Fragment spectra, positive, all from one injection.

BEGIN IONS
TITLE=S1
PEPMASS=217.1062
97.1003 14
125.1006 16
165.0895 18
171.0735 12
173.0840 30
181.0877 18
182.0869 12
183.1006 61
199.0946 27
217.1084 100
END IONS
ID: Best ion formula, uncertain: C10H17O5+. tR 1.0 min.

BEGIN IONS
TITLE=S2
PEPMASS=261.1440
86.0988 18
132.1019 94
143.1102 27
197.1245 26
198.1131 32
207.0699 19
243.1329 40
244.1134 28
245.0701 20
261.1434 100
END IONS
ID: Likely formula C11H20N2O5 ([M+H]+, ion C11H21N2O5+). tR 0.9 min.

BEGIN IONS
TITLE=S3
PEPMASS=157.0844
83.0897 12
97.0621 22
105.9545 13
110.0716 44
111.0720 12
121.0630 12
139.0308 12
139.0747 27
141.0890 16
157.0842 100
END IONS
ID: Neutral losses: H2O to 139.0747, 2 H2O to 121.0630. tR 0.9 min.

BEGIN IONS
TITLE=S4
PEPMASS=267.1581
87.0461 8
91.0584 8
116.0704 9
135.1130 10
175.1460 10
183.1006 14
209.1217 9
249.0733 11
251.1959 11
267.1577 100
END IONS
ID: Best ion formula, uncertain: C15H23O4+. A better scan would help confirm this. tR 1.0 min.

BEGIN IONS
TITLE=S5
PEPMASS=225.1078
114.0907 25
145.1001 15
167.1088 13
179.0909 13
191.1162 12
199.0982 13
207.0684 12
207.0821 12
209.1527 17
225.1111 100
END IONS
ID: Best ion formula, uncertain: C10H18NaO4+. A better scan would help confirm this. tR 1.1 min.

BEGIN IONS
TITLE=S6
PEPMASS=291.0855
123.0442 49 C7H7O2+ (loss of C8H8O4)
132.1059 9
139.0389 100 C7H7O3+ (loss of C8H8O3)
140.0405 12
160.0635 10
165.0586 13
169.0484 14 C8H9O4+ (loss of C7H6O2)
192.0960 10
223.1016 9
291.0874 61 precursor
END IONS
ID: [M+H]+ of C15H14O6; a weak lead is epicatechin, Oc1cc(O)c2c(c1)OC(c1ccc(O)c(O)c1)C(O)C2 or something close to it. (p = 0.58). tR 1.0 min.
Candidates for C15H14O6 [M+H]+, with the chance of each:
- 0.10 epicatechin, Oc1cc(O)c2c(c1)OC(c1ccc(O)c(O)c1)C(O)C2
- 0.90 other

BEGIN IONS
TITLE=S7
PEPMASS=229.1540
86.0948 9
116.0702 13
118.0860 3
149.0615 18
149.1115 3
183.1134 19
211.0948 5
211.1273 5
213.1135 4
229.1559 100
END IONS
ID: Best ion formula, uncertain: C11H21N2O3+. The call may need more than this one scan. tR 0.9 min.

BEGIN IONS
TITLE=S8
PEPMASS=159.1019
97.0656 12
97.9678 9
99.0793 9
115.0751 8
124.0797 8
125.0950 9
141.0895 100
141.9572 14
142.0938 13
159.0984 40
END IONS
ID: The ion is C8H15O3+. A better scan would help confirm this. tR 1.1 min.

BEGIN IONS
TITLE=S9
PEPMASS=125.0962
106.0340 8
107.0862 20 C8H11+ (loss of H2O)
107.9536 7
109.0641 14 C7H9O+ (loss of CH4)
110.0341 7
110.0729 11
125.0960 100 precursor
END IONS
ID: Likely formula C8H12O ([M+H]+, ion C8H13O+). (p = 0.86). tR 1.0 min.
Candidates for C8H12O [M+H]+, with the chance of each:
- 0.12 2,3-Dimethyl-2-cyclohexen-1-one, CC1=C(C)C(=O)CCC1
- 0.06 2,3,4-trimethylcyclopent-3-en-1-one, CC1=C(C)C(C)C(=O)C1
- 0.03 3-ethyl-2-methylcyclopent-2-en-1-one, CCC1=C(C)C(=O)CC1
- 0.79 other

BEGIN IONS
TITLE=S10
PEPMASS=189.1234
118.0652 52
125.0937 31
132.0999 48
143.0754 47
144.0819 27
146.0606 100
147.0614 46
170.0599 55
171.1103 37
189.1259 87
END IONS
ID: Likely formula C8H16N2O3 ([M+H]+, ion C8H17N2O3+). tR 0.9 min.

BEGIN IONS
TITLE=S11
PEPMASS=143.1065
81.0683 2
85.0646 6 C5H9O+ (loss of C3H6O)
97.0641 5 C6H9O+ (loss of C2H6O)
106.9641 4
107.0853 12 C8H11+ (loss of 2 H2O)
116.0756 2
125.0573 3
125.0959 30 C8H13O+ (loss of H2O)
126.0988 9
143.1065 100 precursor
END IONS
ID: Likely formula C8H14O2 ([M+H]+, ion C8H15O2+). A better scan would help confirm this. (p = 0.74). tR 0.8 min.

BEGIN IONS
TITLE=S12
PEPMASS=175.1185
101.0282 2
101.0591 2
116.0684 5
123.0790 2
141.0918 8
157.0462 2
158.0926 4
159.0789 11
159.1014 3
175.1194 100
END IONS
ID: Best ion formula, uncertain: C6H15N4O2+. A better scan would help confirm this. tR 0.8 min.

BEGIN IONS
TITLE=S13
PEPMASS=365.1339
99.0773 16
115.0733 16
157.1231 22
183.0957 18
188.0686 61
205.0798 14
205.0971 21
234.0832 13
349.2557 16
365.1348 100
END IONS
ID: Best ion formula, uncertain: C20H22NaO5+. This ion alone may not settle the call. tR 1.1 min.

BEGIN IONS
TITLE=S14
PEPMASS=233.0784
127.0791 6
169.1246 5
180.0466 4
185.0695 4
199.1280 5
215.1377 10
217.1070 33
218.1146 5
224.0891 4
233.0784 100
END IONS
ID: Best ion formula, uncertain: C11H14NaO4+. This ion alone may not settle the call. tR 0.9 min.

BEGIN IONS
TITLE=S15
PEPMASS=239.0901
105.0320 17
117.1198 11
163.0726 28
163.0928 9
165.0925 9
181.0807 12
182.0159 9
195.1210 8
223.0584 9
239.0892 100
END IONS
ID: Best ion formula, uncertain: C10H16NaO5+. This ion alone may not settle the call. tR 1.0 min.

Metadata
Organism listed for the study: Homo sapiens
Acquired on: maXis
Preparation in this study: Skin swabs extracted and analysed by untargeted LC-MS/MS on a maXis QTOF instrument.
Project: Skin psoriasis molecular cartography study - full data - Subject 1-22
Tags: Skin, Psoriasis
